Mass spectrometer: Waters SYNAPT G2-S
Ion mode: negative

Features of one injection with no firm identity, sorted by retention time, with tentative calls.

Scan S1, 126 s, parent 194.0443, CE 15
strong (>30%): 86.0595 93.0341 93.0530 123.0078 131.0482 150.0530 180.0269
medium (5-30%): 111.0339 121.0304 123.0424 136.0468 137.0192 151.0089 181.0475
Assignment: Ion formula C9H8NO4-; adduct and structure open. This scan alone may not settle the call. Much of the strong signal is not assigned to this ion.

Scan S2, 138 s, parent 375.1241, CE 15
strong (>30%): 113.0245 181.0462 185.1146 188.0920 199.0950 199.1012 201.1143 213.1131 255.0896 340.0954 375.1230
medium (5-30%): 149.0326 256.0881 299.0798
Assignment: No annotation.

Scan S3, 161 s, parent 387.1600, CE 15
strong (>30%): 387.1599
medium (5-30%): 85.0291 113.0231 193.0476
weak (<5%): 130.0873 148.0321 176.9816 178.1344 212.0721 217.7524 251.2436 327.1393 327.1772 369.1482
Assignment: Neutral losses: H2O to 369.1482, C2H4O2 to 327.1393.

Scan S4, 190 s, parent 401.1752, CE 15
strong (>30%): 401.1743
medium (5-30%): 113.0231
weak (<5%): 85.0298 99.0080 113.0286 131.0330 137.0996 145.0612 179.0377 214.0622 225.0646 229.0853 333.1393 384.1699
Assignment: Unknown.

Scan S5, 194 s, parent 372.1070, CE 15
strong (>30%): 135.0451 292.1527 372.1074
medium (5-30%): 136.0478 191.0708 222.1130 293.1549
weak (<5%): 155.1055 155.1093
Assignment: Neutral losses: SO3 to 292.1527. Ranked ion formulas (unconfirmed): C11H22N3O9S- 0.15.

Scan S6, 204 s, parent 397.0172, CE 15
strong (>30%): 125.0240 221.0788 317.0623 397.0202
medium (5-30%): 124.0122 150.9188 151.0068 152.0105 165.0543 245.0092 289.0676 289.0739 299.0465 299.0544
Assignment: Best ion formula, uncertain: C14H12F3O8S-. Another ion of the same compound would help confirm this.
Peak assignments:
  397.0202: C14H12F3O8S- (precursor)
  317.0623: C14H12F3O5- (SO3 lost)
  299.0544: C14H10F3O4- (H2O4S lost)
  289.0676: C13H12F3O4-
  151.0068: C4H7O4S-

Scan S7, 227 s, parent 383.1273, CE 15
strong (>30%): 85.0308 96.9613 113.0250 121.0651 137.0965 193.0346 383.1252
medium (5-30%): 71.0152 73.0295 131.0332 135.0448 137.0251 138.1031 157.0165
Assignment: No annotation.

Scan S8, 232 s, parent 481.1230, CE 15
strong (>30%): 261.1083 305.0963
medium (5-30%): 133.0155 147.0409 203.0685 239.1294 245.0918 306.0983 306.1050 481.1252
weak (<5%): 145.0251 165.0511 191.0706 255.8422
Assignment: Ranked ion formulas (unconfirmed): C17H26N2O12P- 0.08.

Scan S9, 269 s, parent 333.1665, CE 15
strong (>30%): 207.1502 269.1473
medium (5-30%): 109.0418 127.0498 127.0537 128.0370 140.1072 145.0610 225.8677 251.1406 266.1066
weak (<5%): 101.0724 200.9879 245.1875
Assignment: Best ion formula, uncertain: C14H25N2O7-.
Peak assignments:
  251.1406: C13H19N2O3- (CH6O4 lost)
  245.1875: C12H25N2O3- (C2O4 lost)
  207.1502: C12H19N2O-
  145.0610: C5H9N2O3-
  140.1072: C8H14NO-
  109.0418: C5H5N2O-
  101.0724: C4H9N2O-

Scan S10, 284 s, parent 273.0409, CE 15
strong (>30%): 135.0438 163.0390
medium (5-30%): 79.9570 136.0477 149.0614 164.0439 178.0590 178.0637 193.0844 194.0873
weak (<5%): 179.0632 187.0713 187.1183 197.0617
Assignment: Neutral losses: SO3 to 193.0844.

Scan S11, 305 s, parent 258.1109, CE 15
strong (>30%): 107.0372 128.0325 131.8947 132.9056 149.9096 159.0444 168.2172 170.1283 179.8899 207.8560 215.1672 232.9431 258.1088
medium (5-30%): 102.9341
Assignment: Best ion formula, uncertain: C15H16NO3-. This scan alone may not settle the call. Much of the strong signal is not assigned to this ion.

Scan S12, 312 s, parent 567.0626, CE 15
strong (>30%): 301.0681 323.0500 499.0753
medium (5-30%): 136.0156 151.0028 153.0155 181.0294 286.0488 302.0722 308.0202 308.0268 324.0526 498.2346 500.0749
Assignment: Ranked ion formulas (unconfirmed): C15H25N2O17P2- 0.24.

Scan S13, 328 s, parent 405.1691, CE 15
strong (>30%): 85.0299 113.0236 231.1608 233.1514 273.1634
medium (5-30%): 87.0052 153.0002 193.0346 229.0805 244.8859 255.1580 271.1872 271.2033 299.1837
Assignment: Not annotated.

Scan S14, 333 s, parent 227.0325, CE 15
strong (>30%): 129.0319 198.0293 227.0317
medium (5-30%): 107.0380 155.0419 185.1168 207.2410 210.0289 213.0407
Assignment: Best ion formula, uncertain: C11H8NaO4-. Another ion of the same compound would help confirm this.
Peak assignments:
  227.0317: C11H8NaO4- (precursor)
  129.0319: C7H6NaO- (C4H2O3 lost)

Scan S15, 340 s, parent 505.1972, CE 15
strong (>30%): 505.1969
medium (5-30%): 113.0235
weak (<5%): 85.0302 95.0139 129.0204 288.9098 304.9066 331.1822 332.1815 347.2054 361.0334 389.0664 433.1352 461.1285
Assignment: No confident match or formula.

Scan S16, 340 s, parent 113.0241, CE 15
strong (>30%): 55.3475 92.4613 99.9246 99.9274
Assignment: Ion formula C5H5O3-; adduct and structure open. Much of the strong signal is not assigned to this ion.

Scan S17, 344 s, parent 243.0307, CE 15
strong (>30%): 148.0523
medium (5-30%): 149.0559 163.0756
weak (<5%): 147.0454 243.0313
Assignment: [M-H]- of C10H12O5S, probably eugenol sulfate, C=CCc1ccc(OS(=O)(=O)O)c(OC)c1. Likely class: Organic sulfuric acids and derivatives.
Peak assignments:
  243.0313: C10H11O5S- (precursor)
  163.0756: C10H11O2- (*Oc1ccc(CC=C)cc1OC)
Ranked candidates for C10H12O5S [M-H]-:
  eugenol sulfate, C=CCc1ccc(OS(=O)(=O)O)c(OC)c1 (0.72)
  not listed (0.28)

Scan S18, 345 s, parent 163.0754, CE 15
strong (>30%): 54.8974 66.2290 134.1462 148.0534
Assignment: Best ion formula, uncertain: C10H11O2-. Much of the strong signal is not assigned to this ion.

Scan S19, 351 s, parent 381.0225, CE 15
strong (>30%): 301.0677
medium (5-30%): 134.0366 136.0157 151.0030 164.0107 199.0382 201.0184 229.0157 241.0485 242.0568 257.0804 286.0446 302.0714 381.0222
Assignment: Neutral losses: SO3 to 301.0677. Ranked ion formulas (unconfirmed): C15H13N2O6S2- 0.55. Top candidate: [M-H]- of C15H14N2O6S2.

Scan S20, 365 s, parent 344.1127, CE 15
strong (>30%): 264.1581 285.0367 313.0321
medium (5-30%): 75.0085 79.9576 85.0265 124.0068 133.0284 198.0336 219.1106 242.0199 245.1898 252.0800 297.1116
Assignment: Neutral losses: SO3 to 264.1581.

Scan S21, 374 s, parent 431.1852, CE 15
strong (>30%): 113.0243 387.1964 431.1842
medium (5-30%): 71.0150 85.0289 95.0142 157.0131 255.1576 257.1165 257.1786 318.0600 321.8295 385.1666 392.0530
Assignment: Neutral losses: CO2 to 387.1964. Ranked ion formulas (unconfirmed): C19H31N2O7S- 0.09.

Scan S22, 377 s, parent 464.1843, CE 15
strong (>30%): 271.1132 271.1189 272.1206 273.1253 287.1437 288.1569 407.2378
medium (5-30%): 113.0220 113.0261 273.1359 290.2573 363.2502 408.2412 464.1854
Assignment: Unassigned.

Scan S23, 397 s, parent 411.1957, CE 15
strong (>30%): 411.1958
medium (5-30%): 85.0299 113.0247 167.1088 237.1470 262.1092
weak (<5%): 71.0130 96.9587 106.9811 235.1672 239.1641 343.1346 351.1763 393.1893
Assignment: Ranked ion formulas (unconfirmed): C20H31N2O5S- 0.34. The spectrum may be mixed.

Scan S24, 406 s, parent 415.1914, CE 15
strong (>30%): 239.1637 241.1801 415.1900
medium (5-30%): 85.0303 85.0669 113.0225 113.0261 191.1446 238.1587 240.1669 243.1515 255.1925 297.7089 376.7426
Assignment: Unknown.

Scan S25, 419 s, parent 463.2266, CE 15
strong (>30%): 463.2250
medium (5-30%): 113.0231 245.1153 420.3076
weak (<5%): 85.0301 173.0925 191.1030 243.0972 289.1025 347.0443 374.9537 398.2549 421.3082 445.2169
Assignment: Neutral losses: H2O to 445.2169.

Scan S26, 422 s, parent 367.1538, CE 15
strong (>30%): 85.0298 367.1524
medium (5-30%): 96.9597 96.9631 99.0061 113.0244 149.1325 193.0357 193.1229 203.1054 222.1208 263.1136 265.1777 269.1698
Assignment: Best ion formula, uncertain: C16H28ClO7-. Another ion of the same compound would help confirm this.
Peak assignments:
  367.1524: C16H28ClO7- (precursor)
  263.1136: C11H19O7-
  193.1229: C12H17O2-
  193.0357: C6H9O7-
  149.1325: C11H17-
  113.0244: C5H5O3-
  85.0298: C4H5O2-

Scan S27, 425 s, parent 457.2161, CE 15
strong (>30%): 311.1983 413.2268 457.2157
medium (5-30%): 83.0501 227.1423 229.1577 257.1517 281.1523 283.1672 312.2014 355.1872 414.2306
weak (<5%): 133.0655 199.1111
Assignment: Neutral losses: CO2 to 413.2268. Ranked ion formulas (unconfirmed): C25H33N2O4S- 0.10.

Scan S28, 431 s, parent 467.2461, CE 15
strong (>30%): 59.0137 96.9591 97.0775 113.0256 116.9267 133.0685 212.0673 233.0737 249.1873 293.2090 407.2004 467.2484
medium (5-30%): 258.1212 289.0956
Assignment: Best ion formula, uncertain: C25H37O8-. What was isolated is the M+2 isotope of that ion.

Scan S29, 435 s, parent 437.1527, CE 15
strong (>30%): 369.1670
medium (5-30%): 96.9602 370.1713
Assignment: Ranked ion formulas (unconfirmed): C24H25N2O4S- 0.22; C16H29N4O6S2- 0.10.
